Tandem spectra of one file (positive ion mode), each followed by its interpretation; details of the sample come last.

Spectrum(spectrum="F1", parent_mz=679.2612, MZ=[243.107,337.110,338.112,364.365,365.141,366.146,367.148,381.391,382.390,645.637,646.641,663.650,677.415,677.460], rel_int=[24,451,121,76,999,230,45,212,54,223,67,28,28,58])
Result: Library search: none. Tentative formulas, best first: C33H43O15+ (score 0.25, explains 50%). It comes off at 9.1 min.

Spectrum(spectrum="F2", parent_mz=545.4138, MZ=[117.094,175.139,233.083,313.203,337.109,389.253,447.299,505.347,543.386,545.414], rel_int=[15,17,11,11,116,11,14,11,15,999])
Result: Tentative composition C32H58NaO5+. Another ion of the same compound would help confirm this. It comes off at 7.9 min.

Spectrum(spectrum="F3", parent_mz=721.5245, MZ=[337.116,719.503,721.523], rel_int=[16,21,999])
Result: Composition C40H74NaO9+; not identified further. Another ion of the same compound would help confirm this. It comes off at 7.9 min.

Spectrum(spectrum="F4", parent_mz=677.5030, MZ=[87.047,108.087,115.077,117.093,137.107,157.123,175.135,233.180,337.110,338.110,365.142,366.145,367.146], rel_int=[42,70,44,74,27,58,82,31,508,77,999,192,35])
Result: Tentative composition C37H70N2NaO7+. This scan alone may not settle the call. It comes off at 9.0 min.

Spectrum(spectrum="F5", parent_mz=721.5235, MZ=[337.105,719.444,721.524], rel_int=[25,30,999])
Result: Composition C40H74NaO9+; not identified further. Another ion of the same compound would help confirm this. It comes off at 7.9 min.

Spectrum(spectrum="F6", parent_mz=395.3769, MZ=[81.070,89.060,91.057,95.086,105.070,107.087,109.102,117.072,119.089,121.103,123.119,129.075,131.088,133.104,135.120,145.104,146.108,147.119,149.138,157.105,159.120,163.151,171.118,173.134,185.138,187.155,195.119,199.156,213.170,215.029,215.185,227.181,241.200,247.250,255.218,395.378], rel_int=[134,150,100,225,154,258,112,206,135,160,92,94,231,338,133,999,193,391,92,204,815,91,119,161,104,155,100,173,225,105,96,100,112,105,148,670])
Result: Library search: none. No formula scored well. Low-mass fragments fit 149.138 C5H17N4O+, 121.103 C9H13+, 109.102 C8H13+, 107.087 C8H11+, 89.060 C4H9O2+. It comes off at 7.8 min.

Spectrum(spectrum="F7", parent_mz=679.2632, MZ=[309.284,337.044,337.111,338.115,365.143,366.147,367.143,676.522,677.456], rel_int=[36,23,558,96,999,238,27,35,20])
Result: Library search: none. Tentative formulas, best first: C33H43O15+ (score 0.31, explains 85%). It comes off at 8.5 min.

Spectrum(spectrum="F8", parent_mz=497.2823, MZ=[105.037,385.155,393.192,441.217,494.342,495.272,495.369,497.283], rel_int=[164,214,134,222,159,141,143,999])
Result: Composition C28H43NaO4P+; not identified further. Another ion of the same compound would help confirm this. It comes off at 8.2 min.

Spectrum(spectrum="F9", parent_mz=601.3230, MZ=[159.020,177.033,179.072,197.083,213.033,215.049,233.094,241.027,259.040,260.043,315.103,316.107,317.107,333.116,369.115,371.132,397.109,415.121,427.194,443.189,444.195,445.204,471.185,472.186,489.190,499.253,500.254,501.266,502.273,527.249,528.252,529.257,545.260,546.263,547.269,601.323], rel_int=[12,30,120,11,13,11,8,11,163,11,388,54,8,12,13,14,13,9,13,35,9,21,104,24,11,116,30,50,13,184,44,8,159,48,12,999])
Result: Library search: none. Tentative formulas, best first: C30H49O12+ (score 0.34, explains 93%). Losses from the precursor: C4H8 to 545.260. It comes off at 8.2 min.

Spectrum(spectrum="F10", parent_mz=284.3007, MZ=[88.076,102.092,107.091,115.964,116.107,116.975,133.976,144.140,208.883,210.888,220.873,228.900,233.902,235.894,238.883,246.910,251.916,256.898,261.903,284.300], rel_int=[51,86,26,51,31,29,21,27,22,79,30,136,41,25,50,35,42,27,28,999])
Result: Likely inorganic or metal-containing ion. It comes off at 8.5 min.

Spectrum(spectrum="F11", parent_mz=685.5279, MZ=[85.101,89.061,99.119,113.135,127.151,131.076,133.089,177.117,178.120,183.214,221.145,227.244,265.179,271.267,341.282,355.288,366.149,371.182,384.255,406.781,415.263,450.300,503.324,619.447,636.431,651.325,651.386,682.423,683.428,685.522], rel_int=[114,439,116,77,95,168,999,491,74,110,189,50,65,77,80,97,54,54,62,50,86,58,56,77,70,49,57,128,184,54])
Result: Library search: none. No formula scored well. Low-mass fragments fit 99.119 C7H15+, 89.061 C4H9O2+, 85.101 C6H13+. It comes off at 7.3 min.

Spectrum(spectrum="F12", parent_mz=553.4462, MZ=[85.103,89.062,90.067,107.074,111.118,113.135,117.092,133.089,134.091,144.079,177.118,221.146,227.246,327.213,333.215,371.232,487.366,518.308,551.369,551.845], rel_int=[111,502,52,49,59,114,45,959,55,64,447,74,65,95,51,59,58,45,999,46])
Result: Tentative composition C28H61N2O8+. Another ion of the same compound would help confirm this. Much of the strong signal is not assigned to this ion. It comes off at 7.3 min.

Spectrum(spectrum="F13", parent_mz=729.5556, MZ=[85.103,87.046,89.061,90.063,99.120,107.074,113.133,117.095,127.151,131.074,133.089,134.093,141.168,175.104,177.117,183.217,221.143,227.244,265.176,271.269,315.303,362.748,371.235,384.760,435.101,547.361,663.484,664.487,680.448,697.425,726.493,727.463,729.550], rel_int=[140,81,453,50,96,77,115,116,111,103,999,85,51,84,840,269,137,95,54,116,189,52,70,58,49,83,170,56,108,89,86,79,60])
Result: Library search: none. No formula scored well. Low-mass fragments fit 113.133 C8H17+, 89.061 C4H9O2+, 87.046 C4H7O2+, 85.103 C6H13+. It comes off at 7.4 min.

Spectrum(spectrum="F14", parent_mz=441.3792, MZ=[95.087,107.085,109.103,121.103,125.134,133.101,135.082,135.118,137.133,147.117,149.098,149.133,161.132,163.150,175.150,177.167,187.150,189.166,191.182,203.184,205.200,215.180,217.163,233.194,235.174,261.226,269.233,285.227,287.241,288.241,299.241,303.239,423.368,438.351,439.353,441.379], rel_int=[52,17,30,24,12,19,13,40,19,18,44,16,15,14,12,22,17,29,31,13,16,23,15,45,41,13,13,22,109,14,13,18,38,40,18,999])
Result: Composition C30H49O2+; not identified further. It comes off at 8.9 min.

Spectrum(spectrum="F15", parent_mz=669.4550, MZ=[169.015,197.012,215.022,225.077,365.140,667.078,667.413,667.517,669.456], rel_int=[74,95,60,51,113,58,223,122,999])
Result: Tentative composition C35H67NaO8P+. Another ion of the same compound would help confirm this. It comes off at 8.9 min.

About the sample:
Source: Homo sapiens
MS platform: maXis
Study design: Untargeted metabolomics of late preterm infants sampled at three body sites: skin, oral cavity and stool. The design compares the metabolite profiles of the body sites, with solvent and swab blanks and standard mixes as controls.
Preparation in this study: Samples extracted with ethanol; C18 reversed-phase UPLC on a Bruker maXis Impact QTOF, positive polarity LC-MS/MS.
Method: C18 RP-UPLC maXis Impact positive mode
Clinical group: healthy late preterm infant
Material: skin swab
